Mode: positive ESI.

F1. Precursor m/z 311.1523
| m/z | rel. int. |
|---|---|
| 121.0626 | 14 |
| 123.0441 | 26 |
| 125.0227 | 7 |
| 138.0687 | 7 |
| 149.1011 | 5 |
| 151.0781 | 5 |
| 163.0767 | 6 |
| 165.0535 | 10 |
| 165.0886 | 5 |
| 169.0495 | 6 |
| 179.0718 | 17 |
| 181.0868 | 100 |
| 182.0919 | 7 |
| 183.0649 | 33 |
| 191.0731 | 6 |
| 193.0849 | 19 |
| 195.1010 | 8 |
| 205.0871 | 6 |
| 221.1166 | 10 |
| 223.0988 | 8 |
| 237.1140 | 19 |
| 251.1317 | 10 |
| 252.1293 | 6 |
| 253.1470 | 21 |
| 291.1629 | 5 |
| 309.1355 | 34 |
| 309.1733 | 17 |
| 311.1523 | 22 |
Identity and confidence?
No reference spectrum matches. Formula: undetermined. Losses from the precursor: C2H4O2 to 251.1317. Small ions: 123.0441 C7H7O2+. tR 12.0 min.

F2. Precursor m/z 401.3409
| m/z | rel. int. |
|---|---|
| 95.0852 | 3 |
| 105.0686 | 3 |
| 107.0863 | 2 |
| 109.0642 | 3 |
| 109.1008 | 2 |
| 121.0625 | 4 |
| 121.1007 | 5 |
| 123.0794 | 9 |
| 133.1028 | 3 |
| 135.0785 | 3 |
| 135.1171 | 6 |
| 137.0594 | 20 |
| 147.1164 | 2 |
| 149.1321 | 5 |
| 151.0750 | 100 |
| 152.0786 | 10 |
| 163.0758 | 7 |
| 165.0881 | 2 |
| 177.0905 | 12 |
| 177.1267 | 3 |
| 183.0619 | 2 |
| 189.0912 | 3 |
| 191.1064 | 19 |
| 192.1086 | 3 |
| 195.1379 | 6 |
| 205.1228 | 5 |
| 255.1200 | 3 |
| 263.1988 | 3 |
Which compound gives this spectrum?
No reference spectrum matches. Candidate ion formulas, none certain: C27H45O2+ 0.82. Under C27H45O2+: main product ions: 205.1228 C13H17O2+, 195.1379 C12H19O2+, 191.1064 C12H15O2+, 177.0905 C11H13O2+, 163.0758 C10H11O2+, 151.0750 C9H11O2+, 149.1321 C11H17+, 137.0594 C8H9O2+, 135.1171 C10H15+, 123.0794 C8H11O+, 121.1007 C9H13+. tR 7.1 min.

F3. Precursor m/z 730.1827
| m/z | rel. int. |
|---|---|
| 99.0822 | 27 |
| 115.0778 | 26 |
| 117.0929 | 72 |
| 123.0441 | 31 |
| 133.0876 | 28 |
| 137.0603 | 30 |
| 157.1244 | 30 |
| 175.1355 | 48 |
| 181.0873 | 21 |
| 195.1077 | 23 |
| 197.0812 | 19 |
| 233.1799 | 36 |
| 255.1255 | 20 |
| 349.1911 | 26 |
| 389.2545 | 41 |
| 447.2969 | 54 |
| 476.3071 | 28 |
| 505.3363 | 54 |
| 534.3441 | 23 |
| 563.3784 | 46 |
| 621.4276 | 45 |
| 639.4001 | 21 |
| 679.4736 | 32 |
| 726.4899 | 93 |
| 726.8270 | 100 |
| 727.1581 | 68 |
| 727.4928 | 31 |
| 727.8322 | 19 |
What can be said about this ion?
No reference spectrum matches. Formula: undetermined. Small ions: 123.0441 C7H7O2+. tR 9.9 min.

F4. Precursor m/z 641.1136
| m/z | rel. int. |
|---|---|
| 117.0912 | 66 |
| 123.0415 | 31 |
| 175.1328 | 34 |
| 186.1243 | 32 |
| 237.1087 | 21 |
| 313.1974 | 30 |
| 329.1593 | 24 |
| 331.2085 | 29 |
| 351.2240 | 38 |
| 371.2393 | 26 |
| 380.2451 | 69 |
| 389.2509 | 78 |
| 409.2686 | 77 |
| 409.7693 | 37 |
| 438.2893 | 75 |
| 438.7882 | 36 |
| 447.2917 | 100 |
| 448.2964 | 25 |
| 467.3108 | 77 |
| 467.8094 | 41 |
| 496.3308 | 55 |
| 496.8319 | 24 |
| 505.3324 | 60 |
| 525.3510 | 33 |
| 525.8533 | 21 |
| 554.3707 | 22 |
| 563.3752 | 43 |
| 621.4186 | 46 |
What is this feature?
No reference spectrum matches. Formula: undetermined. Small ions: 117.0912 C6H13O2+. tR 10.4 min.

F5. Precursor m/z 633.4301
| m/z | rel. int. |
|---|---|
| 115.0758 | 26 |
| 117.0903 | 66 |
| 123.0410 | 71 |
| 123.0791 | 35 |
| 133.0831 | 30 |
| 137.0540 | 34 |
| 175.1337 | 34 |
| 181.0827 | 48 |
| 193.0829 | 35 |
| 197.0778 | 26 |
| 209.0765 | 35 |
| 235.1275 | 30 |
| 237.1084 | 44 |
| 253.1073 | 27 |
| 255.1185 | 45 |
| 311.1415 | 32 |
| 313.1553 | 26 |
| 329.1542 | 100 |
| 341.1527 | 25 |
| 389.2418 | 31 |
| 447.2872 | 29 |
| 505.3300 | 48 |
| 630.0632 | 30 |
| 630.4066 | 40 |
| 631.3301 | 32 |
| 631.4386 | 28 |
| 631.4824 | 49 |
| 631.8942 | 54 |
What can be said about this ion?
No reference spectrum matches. Formula: undetermined. Small ions: 115.0758 C6H11O2+. tR 9.1 min.

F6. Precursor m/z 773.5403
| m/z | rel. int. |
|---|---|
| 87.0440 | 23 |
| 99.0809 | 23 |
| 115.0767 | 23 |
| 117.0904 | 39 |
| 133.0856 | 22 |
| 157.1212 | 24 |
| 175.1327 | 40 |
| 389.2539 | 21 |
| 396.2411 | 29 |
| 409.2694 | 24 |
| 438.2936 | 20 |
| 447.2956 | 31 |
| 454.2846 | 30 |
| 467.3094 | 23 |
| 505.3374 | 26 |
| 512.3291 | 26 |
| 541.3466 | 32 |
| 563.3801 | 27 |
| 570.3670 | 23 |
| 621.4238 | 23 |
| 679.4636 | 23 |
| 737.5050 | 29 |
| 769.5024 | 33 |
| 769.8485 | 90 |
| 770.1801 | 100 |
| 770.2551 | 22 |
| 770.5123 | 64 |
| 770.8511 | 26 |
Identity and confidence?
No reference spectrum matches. Formula: undetermined. Small ions: 133.0856 C6H13O3+, 99.0809 C6H11O+, 87.0440 C4H7O2+. Commonly read as 133.0856 (polyethylene glycol unit), though other structures fit. tR 10.5 min.

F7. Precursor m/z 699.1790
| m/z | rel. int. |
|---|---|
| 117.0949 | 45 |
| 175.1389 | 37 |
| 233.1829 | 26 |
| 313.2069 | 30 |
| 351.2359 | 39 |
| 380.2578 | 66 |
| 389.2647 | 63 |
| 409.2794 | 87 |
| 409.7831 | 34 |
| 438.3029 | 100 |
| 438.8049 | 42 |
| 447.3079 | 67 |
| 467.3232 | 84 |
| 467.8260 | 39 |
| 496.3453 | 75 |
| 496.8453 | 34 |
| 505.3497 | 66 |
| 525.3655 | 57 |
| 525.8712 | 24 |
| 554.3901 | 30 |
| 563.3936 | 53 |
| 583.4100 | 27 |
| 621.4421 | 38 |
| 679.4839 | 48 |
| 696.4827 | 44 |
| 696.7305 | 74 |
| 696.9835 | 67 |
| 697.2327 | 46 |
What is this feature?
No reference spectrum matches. Formula: undetermined. tR 11.0 min.

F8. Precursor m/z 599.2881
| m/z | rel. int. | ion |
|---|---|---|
| 117.0911 | 3 |  |
| 123.0446 | 4 |  |
| 123.0798 | 4 |  |
| 135.1188 | 3 |  |
| 137.0595 | 5 | C8H9O2+ |
| 163.0735 | 2 |  |
| 193.0846 | 3 |  |
| 195.0999 | 5 |  |
| 197.0786 | 4 |  |
| 207.1032 | 3 |  |
| 209.0753 | 3 |  |
| 211.0936 | 3 |  |
| 239.1228 | 2 |  |
| 253.1057 | 4 | C13H17O5+ |
| 253.1411 | 2 |  |
| 265.1056 | 2 |  |
| 265.1411 | 3 |  |
| 267.1196 | 3 |  |
| 271.1478 | 3 |  |
| 299.1389 | 12 | C17H19N2O3+ |
| 313.1548 | 100 | C18H21N2O3+ |
| 314.1584 | 18 |  |
| 315.1652 | 3 |  |
| 327.1368 | 3 |  |
| 329.1584 | 3 |  |
| 341.1572 | 3 |  |
| 341.3025 | 9 |  |
| 367.1727 | 3 |  |
What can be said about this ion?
Ion C34H39N4O6+, likely [M+H]+ of C34H38N4O6; structure open. Class: Tetrapyrroles and derivatives. This scan alone may not settle the call. tR 7.0 min.
Possible structures for C34H38N4O6 [M+H]+ (probability): C=CC1=C(C)C(=Cc2[nH]c(Cc3[nH]c(C=C4NC(=O)C(C)=C4C=C)c(C)c3CCC(=O)O)c(CCC(=O)OC)c2C)NC1=O (0.14) | C=CC1=C(C)C(=O)NC1=Cc1[nH]c(C(C)c2[nH]c(C=C3NC(=O)C(C)=C3C=C)c(C)c2CCC(=O)O)c(CCC(=O)O)c1C (0.08) | C=CC1=C(C)C(=Cc2[nH]c(Cc3[nH]c(C=C4NC(=O)C(C)=C4C=C)c(C)c3CCC(=O)OC)c(CCC(=O)O)c2C)NC1=O (0.06) | C=CC1=C(C)C(=O)NC1=Cc1[nH]c(Cc2[nH]c(C=C3NC(=O)C(C)=C3C=C)c(C)c2CCC(=O)OC)c(CCC(=O)O)c1C (0.04) | other (0.68)

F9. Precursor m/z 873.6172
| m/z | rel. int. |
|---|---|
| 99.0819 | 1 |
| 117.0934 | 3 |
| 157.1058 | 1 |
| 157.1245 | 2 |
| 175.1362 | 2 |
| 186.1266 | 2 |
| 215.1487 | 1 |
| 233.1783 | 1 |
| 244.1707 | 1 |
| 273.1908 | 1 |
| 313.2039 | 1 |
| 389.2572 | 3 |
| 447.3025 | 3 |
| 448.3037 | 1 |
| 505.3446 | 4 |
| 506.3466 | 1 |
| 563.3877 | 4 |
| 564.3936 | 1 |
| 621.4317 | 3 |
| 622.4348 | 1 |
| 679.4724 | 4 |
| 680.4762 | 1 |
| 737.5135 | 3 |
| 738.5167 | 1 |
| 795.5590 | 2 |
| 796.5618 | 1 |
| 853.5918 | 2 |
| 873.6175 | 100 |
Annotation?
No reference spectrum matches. Formula: undetermined. tR 9.9 min.

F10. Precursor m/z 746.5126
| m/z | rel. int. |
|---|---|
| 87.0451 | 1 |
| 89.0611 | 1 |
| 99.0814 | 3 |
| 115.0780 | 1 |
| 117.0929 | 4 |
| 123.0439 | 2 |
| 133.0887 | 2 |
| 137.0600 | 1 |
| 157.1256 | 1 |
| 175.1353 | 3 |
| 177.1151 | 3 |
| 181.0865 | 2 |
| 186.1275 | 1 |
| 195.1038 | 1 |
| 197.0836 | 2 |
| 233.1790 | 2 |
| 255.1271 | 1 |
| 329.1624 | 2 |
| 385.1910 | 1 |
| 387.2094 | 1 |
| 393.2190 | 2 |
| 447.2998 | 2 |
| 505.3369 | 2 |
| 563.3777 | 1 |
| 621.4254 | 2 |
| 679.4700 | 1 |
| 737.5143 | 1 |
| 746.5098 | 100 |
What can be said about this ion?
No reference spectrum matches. Formula: undetermined. Small ions: 137.0600 C8H9O2+, 123.0439 C7H7O2+. tR 9.9 min.

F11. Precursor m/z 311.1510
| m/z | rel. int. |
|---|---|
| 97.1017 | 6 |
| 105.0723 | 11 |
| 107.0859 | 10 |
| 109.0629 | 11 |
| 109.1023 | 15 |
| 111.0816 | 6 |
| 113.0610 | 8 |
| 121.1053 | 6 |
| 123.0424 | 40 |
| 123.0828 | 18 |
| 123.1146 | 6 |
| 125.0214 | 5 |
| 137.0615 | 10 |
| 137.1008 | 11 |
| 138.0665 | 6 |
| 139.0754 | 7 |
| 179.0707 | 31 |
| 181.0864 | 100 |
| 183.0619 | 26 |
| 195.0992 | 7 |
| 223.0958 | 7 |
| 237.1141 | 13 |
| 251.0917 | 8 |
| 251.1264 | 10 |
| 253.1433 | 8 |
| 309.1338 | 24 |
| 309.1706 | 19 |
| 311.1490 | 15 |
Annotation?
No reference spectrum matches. Formula: undetermined. Small ions: 107.0859 C8H11+, 97.1017 C7H13+. tR 9.8 min.

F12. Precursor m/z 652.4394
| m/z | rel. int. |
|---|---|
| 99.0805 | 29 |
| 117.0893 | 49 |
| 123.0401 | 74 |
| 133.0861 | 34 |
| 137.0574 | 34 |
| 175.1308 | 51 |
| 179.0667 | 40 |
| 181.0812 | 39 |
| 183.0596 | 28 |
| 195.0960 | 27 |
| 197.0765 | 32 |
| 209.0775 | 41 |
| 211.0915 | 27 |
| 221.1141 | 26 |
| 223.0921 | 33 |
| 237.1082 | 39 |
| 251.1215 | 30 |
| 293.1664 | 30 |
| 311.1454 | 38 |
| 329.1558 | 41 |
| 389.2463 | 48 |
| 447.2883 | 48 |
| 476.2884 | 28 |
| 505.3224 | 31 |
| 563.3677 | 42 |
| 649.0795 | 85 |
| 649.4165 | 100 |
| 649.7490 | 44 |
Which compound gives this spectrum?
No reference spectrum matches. Formula: undetermined. Small ions: 133.0861 C6H13O3+, 99.0805 C6H11O+. Commonly read as 133.0861 (polyethylene glycol unit), though other structures fit. tR 9.3 min.

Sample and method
Source: Mus musculus
Instrument: maXis
Preparation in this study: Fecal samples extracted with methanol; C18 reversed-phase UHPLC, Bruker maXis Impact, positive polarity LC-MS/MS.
Material: feces
Extract: methanol
Method: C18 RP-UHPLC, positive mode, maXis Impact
Dataset: SEED Mouse Fecal
MassIVE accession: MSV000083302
